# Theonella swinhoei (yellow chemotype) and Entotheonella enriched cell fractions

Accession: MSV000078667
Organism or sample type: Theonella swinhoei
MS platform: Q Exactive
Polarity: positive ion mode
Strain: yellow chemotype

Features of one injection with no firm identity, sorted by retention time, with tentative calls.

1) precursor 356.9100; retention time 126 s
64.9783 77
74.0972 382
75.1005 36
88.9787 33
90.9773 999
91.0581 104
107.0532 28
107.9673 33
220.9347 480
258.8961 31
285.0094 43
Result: Likely inorganic or metal-containing ion.

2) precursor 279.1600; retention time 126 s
57.0708 65 C4H9+
64.9783 32
74.0972 204
80.9486 44
84.9604 24
88.9788 26
90.9773 186
95.0860 25
113.0602 25
123.0809 31
149.0235 999 C8H5O3+
150.0268 97
164.9303 62
235.1689 29
256.9394 24
277.1417 39
Result: C16H23O4+; most likely C16H22O4 as [M+H]+. No structure assigned.
Structure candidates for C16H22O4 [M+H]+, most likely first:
  Diisobutyl phthalate, CC(C)COC(=O)c1ccccc1C(=O)OCC(C)C: 19%
  Dibutyl phthalate, CCCCOC(=O)c1ccccc1C(=O)OCCCC: 10%
  Octyl hydrogen phthalate, CCCCCCCCOC(=O)c1ccccc1C(=O)O: 5%
  something else: 66%

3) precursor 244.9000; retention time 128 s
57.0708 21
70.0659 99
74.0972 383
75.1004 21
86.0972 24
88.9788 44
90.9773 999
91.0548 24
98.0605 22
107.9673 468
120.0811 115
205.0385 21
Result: Unassigned.

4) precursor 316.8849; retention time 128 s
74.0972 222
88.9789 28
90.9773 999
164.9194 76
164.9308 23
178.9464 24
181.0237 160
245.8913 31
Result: Likely inorganic or metal-containing ion.

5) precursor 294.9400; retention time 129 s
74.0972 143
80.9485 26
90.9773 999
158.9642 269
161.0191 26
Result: Likely inorganic or metal-containing ion.

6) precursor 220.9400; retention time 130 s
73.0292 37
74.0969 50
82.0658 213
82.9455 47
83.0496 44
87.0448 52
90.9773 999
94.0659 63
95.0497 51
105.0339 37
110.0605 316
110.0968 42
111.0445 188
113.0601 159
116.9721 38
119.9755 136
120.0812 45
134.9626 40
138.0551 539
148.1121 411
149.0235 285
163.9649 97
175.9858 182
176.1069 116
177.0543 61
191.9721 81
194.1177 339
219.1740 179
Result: Unassigned.

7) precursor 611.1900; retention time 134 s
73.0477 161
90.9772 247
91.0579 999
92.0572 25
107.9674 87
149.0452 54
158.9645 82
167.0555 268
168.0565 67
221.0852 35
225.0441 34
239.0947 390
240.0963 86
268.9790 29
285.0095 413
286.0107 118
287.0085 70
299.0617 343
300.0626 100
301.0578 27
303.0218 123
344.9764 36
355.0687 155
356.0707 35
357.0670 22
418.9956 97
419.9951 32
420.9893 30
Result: Likely siloxane background ion.

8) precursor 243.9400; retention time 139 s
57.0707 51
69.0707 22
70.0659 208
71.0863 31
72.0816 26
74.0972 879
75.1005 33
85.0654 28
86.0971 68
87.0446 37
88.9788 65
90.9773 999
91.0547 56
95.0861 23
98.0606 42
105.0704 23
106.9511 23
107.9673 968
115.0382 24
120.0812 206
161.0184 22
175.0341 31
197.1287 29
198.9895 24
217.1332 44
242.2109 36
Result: Not annotated.

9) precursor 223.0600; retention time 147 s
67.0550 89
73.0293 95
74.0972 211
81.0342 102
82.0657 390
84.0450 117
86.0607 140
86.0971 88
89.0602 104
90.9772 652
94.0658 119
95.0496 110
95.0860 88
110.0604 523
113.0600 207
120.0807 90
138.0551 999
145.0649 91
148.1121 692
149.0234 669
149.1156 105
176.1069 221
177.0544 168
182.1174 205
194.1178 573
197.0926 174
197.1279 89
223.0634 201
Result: C11H11O5+; most likely C11H10O5 as [M+H]+. No structure assigned. Much of the strong signal is not assigned to this ion.

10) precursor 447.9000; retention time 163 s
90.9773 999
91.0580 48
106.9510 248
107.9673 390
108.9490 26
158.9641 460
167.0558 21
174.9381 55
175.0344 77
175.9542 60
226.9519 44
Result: Likely inorganic or metal-containing ion.

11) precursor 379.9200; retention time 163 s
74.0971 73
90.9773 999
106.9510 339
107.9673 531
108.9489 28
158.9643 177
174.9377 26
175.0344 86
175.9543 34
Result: Likely inorganic or metal-containing ion.

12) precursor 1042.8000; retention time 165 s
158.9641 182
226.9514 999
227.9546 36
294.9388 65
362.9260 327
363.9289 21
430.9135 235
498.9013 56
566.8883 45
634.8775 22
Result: Probably not a sample metabolite as such: salt cluster ion, C15H13O28F3Na15+.

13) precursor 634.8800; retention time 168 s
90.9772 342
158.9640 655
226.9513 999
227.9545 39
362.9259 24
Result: Likely inorganic or metal-containing ion.

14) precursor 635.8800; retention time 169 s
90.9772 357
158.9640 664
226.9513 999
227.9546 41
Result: Likely inorganic or metal-containing ion.

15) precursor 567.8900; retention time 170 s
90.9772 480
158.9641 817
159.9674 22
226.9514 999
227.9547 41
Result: Likely inorganic or metal-containing ion.

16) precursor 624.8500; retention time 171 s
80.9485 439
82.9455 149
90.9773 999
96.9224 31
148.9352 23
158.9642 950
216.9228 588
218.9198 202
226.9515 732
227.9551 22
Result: Likely inorganic or metal-containing ion.

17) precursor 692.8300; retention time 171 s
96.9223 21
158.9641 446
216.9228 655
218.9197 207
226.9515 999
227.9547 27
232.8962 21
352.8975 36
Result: Likely inorganic or metal-containing ion.

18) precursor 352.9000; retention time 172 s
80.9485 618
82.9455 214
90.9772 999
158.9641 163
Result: Likely inorganic or metal-containing ion.

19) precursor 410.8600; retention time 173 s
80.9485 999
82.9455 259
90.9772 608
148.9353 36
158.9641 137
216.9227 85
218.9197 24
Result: Likely inorganic or metal-containing ion.
